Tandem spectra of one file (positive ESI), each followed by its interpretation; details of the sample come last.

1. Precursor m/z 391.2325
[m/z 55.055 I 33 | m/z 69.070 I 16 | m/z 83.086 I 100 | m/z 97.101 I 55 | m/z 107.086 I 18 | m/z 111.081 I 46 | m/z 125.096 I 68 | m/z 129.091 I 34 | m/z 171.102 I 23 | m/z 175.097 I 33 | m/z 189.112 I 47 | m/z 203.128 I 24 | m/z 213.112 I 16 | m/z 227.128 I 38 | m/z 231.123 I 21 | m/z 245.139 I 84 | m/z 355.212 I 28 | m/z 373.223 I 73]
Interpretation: Ion formula probably C19H35O8+. Retention time: 3.7 min.
Peak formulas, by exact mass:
- 373.223 C19H33O7+ loss of H2O
- 355.212 C19H31O6+ loss of 2 H2O
- 245.139 C12H21O5+
- 231.123 C11H19O5+
- 227.128 C12H19O4+
- 213.112 C11H17O4+
- 203.128 C10H19O4+
- 189.112 C9H17O4+
- 175.097 C8H15O4+
- 171.102 C9H15O3+
- 129.091 C7H13O2+
- 125.096 C8H13O+
- 111.081 C7H11O+
- 107.086 C8H11+
- 97.101 C7H13+
- 83.086 C6H11+
- 69.070 C5H9+
- 55.055 C4H7+

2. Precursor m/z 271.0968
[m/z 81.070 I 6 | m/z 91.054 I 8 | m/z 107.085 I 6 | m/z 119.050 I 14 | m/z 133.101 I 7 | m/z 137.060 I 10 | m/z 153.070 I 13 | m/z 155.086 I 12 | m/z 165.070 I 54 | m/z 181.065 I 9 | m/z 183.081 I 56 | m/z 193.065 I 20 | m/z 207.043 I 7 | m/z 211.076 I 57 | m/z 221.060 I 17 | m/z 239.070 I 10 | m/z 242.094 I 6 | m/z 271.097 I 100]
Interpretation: Tentatively COc1cc(C=Cc2ccc(O)c(C=O)c2)ccc1O or a related isomer (C16H14O4, [M+H]+). Class: Stilbenes. (p = 0.50). Retention time: 3.7 min.
Candidates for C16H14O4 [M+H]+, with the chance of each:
- COc1cc(C=Cc2ccc(O)c(C=O)c2)ccc1O (0.12)
- COc1cc(C=Cc2ccc(O)cc2)cc(C=O)c1O (in silico) (0.05)
- not listed (0.83)
Peak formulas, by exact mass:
- 271.097 C16H15O4+ precursor
- 242.094 C15H14O3+•
- 239.070 C15H11O3+ loss of CH4O
- 221.060 C15H9O2+ loss of CH6O2
- 211.076 C14H11O2+ loss of C2H4O2
- 193.065 C14H9O+ loss of C2H6O3
- 183.081 C13H11O+ loss of C3H4O3
- 181.065 C13H9O+ loss of C3H6O3
- 165.070 C13H9+
- 155.086 C12H11+
- 153.070 C12H9+
- 137.060 C8H9O2+
- 119.050 C8H7O+
- 107.085 C8H11+
- 91.054 C7H7+
- 81.070 C6H9+

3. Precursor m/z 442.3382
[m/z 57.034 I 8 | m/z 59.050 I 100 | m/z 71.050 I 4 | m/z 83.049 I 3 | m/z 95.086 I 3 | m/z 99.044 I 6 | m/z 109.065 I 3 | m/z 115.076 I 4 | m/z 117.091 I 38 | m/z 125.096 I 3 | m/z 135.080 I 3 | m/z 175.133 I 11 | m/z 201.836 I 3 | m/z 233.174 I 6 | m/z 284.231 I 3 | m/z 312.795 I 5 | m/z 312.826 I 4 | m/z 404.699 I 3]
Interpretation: [M+NH4]+ of C21H44O8, probably PPG (7), CC(O)COC(C)COC(C)COC(C)COC(C)COC(C)COC(C)CO. Class: Organooxygen compounds. (p = 0.83). Retention time: 3.7 min.
Candidates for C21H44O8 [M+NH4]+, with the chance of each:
- PPG (7), CC(O)COC(C)COC(C)COC(C)COC(C)COC(C)COC(C)CO (0.83)
- CC(O)COCC(C)OCC(C)OCC(C)OCC(C)OCC(C)OCC(C)O (0.03)
- not listed (0.14)
Peak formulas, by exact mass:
- 233.174 C12H25O4+
- 175.133 C9H19O3+
- 117.091 C6H13O2+
- 99.044 C5H7O2+
- 59.050 C3H7O+
- 57.034 C3H5O+

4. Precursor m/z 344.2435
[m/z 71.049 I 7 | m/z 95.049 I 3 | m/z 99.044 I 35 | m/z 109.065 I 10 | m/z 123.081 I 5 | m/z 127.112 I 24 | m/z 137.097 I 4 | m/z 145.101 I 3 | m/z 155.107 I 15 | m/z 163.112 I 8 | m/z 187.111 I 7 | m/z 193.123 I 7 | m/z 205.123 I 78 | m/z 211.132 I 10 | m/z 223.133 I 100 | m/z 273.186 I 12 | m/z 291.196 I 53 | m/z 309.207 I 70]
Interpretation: Likely formula C18H30O5 ([M+NH4]+, ion C18H34NO5+). (p = 0.91). Retention time: 3.7 min.
Peak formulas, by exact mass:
- 309.207 C18H29O4+ loss of H2O + NH3
- 291.196 C18H27O3+ loss of 2 H2O + NH3
- 273.186 C18H25O2+ loss of H9NO3
- 211.132 C12H19O3+
- 187.111 C13H15O+
- 163.112 C11H15O+
- 155.107 C9H15O2+
- 137.097 C9H13O+
- 127.112 C8H15O+
- 123.081 C8H11O+
- 109.065 C7H9O+
- 99.044 C5H7O2+
- 71.049 C4H7O+

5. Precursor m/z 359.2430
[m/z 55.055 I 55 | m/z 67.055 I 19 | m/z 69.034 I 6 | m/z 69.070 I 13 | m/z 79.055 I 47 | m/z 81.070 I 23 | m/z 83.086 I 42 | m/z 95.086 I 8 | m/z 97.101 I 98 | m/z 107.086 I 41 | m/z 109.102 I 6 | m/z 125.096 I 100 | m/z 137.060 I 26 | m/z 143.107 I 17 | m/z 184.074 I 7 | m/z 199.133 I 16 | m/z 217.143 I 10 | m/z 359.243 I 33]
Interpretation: Ion formula probably C19H35O6+. Another ion of the same compound would help confirm this. (p = 0.80). Retention time: 3.7 min.
Peak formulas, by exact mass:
- 359.243 C19H35O6+ precursor
- 217.143 C11H21O4+
- 199.133 C11H19O3+
- 143.107 C8H15O2+
- 137.060 C8H9O2+
- 125.096 C8H13O+
- 109.102 C8H13+
- 107.086 C8H11+
- 97.101 C7H13+
- 95.086 C7H11+
- 83.086 C6H11+
- 81.070 C6H9+
- 79.055 C6H7+
- 69.070 C5H9+
- 69.034 C4H5O+
- 67.055 C5H7+
- 55.055 C4H7+

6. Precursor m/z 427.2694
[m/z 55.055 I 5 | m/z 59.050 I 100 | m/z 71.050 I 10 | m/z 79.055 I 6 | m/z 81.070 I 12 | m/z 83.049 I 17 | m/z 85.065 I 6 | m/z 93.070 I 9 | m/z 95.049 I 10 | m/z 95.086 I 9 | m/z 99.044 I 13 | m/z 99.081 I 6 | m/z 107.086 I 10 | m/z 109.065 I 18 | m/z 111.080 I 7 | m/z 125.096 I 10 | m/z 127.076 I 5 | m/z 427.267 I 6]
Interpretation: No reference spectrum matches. No confident formula. Fragments with one fitting formula: 125.096 C8H13O+, 111.080 C7H11O+, 109.065 C7H9O+, 107.086 C8H11+, 99.081 C6H11O+, 99.044 C5H7O2+, 95.086 C7H11+, 95.049 C6H7O+, 93.070 C7H9+, 85.065 C5H9O+, 83.049 C5H7O+, 81.070 C6H9+, 79.055 C6H7+, 71.050 C4H7O+, 55.055 C4H7+. Retention time: 3.7 min.

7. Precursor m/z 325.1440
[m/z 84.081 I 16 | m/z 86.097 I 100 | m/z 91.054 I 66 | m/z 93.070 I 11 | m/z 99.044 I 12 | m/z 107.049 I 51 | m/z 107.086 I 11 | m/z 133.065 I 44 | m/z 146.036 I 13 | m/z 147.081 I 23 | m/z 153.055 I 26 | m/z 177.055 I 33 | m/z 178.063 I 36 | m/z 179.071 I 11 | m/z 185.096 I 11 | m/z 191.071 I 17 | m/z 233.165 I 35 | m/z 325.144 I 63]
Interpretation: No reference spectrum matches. No confident formula. Fragments with one fitting formula: 153.055 C8H9O3+, 107.086 C8H11+, 107.049 C7H7O+, 99.044 C5H7O2+, 93.070 C7H9+, 91.054 C7H7+, 86.097 C5H12N+, 84.081 C5H10N+. Commonly read as 91.054 (benzyl or tropylium), 86.097 (leucine or isoleucine immonium), 84.081 (lysine or pipecolate immonium), though other structures fit. Retention time: 3.7 min.

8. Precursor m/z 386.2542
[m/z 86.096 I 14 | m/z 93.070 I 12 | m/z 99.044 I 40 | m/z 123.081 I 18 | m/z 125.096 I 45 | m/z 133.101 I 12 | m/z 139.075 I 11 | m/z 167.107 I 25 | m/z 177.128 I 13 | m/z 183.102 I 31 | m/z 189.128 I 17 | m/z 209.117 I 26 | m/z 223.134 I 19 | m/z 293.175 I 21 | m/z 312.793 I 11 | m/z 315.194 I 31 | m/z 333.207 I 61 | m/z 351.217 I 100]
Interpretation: Ion formula probably C20H36NO6+. (p = 0.85). Retention time: 3.7 min.
Peak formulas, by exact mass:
- 351.217 C20H31O5+ loss of H2O + NH3
- 333.207 C20H29O4+ loss of 2 H2O + NH3
- 293.175 C17H25O4+ loss of C3H11NO2
- 223.134 C13H19O3+
- 209.117 C12H17O3+
- 189.128 C13H17O+
- 183.102 C10H15O3+
- 177.128 C12H17O+
- 167.107 C10H15O2+
- 139.075 C8H11O2+
- 133.101 C10H13+
- 125.096 C8H13O+
- 123.081 C8H11O+
- 99.044 C5H7O2+
- 93.070 C7H9+

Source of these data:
Sample origin: Homo sapiens
MS platform: Q Exactive
Study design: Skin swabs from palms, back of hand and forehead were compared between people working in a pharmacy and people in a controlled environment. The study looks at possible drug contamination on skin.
Sample metadata: material: skin swab
Study: Pharm vs Control Skin study
MassIVE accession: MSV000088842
